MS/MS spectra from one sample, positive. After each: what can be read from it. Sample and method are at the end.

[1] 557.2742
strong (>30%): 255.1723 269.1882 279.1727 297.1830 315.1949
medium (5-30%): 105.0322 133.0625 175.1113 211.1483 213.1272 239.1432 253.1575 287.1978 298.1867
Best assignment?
Ion C31H41O9+, likely [M+H]+ of C31H40O9; structure open. (p = 0.79). Observed at 6.7 min.
Peak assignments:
315.1949: C20H27O3+
297.1830: C20H25O2+
287.1978: C19H27O2+
279.1727: C20H23O+
269.1882: C19H25O+
255.1723: C18H23O+
253.1575: C18H21O+
239.1432: C17H19O+
213.1272: C15H17O+
211.1483: C16H19+
175.1113: C12H15O+
105.0322: C7H5O+
Candidates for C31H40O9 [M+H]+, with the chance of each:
CC(=O)OC1CC(O)C(C)=CC2C(OC(=O)c3ccccc3)C(C)CC2(OC(C)=O)C(=O)C(C)=CC(O)C1(C)C (0.25)
none of these (0.75)

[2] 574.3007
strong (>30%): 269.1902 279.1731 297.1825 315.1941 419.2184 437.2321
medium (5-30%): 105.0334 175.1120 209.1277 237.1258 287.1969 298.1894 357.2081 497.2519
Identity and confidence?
Ion C31H44NO9+, likely [M+NH4]+ of C31H40O9; structure open. (p = 0.90). Observed at 7.3 min.
Peak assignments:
497.2519: C29H37O7+ (C2H7NO2 lost)
437.2321: C27H33O5+
315.1941: C20H27O3+
297.1825: C20H25O2+
279.1731: C20H23O+
269.1902: C19H25O+
237.1258: C17H17O+
175.1120: C12H15O+
105.0334: C7H5O+

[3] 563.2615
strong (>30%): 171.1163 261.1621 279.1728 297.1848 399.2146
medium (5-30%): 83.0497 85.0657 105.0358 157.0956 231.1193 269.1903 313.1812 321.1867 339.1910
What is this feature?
Best ion formula, uncertain: C33H39O8+. (p = 0.57). Observed at 6.6 min.
Peak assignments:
399.2146: C24H31O5+
297.1848: C20H25O2+
279.1728: C20H23O+
269.1903: C19H25O+
261.1621: C20H21+
171.1163: C13H15+
83.0497: C5H7O+

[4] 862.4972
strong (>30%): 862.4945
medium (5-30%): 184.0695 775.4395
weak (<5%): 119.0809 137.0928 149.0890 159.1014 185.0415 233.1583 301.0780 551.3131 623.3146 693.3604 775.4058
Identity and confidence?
Fragments with one fitting formula: 159.1014 C8H15O3+, 119.0809 C4H11N2O2+. No confident formula. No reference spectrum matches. Observed at 7.1 min.

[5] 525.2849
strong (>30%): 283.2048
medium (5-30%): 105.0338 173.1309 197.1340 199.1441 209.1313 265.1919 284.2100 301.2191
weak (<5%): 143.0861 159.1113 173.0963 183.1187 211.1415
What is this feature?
Best ion formula, uncertain: C31H41O7+. Likely class: Prenol lipids. (p = 0.86). Observed at 6.6 min.
Peak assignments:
283.2048: C20H27O+
209.1313: C16H17+
173.1309: C13H17+
105.0338: C7H5O+
Candidates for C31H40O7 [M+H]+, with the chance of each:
CC(=O)OC1C2C(OC(=O)c3ccccc3)C(C)CC2(OC(C)=O)C(=O)C(C)C2C3C(CCC12C)C3(C)C (0.06)
Euphoscopoid E, CC(=O)OC1C(C)C=CC(C)(C)C(=O)CCC(C)=CC2C(OC(=O)c3ccccc3)C(C)CC21OC(C)=O (0.04)
none of these (0.90)

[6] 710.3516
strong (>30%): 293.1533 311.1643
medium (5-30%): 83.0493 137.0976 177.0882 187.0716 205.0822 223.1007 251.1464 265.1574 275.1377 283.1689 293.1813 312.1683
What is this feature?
Fragments with one fitting formula: 83.0493 C5H7O+. No confident formula. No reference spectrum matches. Observed at 7.2 min.

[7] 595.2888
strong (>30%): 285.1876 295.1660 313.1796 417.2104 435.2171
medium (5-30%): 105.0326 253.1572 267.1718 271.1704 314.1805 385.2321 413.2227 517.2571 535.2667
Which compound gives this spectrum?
Best ion formula, uncertain: C34H43O9+. Likely class: Prenol lipids. (p = 0.80). Observed at 6.8 min.
Peak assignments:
535.2667: C32H39O7+ (C2H4O2 lost)
517.2571: C32H37O6+ (C2H6O3 lost)
435.2171: C27H31O5+
417.2104: C20H33O9+
413.2227: C32H29+
313.1796: C20H25O3+
267.1718: C19H23O+
253.1572: C18H21O+
105.0326: C7H5O+
Candidates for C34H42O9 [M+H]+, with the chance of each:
CC=C(C)C(=O)OC1C(O)C(C)=CC23OC2(CC(C)C3OC(=O)c2ccccc2)C(=O)C(C)C(OC(C)=O)C2C1C2(C)C (0.18)
CC(=O)OC(C(=O)OC1C(OC(=O)c2ccccc2)C2(C)C(C)=CCCC2C(C)(C=CC2=CC(=O)OC2)C1(C)O)C(C)C (0.12)
none of these (0.70)

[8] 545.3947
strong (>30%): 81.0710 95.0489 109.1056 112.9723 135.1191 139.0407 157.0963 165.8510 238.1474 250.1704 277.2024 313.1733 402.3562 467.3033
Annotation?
Ion formula C32H53N2O5+; adduct and structure open. This ion alone may not settle the call. Observed at 6.8 min.

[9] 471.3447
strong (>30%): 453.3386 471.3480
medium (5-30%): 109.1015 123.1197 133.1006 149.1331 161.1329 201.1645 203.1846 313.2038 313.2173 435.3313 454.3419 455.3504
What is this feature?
Ion formula C30H47O4+; adduct and structure open. Observed at 6.9 min.

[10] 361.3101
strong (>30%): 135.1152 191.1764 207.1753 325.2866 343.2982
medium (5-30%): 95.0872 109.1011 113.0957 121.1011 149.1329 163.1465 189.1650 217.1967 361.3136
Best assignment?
Ion C24H41O2+, likely [M+H]+ of C24H40O2; structure open. (p = 0.85). Observed at 7.1 min.
Peak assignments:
343.2982: C24H39O+ (H2O lost)
325.2866: C24H37+ (2 H2O lost)
163.1465: C12H19+
149.1329: C11H17+
113.0957: C7H13O+
109.1011: C8H13+

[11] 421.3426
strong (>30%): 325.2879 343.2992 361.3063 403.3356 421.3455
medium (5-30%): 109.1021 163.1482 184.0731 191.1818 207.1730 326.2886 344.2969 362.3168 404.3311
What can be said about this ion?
Best ion formula, uncertain: C30H45O+. This scan alone may not settle the call. (p = 0.67). Observed at 7.2 min.
Peak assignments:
421.3455: C30H45O+ (precursor)
403.3356: C30H43+ (H2O lost)
343.2992: C24H39O+ (C6H6 lost)
325.2879: C24H37+ (C6H8O lost)
207.1730: C14H23O+
163.1482: C12H19+

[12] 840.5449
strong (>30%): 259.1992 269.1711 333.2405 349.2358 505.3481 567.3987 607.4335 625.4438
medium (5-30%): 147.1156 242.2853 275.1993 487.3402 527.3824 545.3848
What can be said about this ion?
Fragments with one fitting formula: 147.1156 C11H15+. No confident formula. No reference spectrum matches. Observed at 6.9 min.

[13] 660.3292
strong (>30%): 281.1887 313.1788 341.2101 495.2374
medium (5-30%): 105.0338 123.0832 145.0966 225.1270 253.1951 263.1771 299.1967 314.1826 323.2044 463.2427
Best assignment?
Fragments with one fitting formula: 145.0966 C6H13N2O2+. No confident formula. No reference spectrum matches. Observed at 7.0 min.

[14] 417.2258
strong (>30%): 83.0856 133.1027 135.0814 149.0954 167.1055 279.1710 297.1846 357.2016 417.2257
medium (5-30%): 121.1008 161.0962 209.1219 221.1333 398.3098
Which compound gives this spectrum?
Ion formula C24H33O6+; adduct and structure open. This scan alone may not settle the call. Observed at 6.7 min.

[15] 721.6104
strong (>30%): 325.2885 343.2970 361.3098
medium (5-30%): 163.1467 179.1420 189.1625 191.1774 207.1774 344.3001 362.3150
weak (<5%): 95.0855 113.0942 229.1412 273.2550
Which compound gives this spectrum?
Best ion formula, uncertain: C48H81O4+. This ion alone may not settle the call. (p = 0.80). Observed at 7.2 min.
Peak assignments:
361.3098: C24H41O2+
343.2970: C24H39O+
325.2885: C24H37+
229.1412: C12H21O4+
189.1625: C14H21+
179.1420: C12H19O+
163.1467: C12H19+
95.0855: C7H11+

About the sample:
Source given for the study: eudicotyledons
Acquired on: Maxis II q-TOF
Preparation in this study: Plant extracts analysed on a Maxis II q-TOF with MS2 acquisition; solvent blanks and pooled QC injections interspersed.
Study: Various plant parts
Tags: Euphorbia, LC-MS
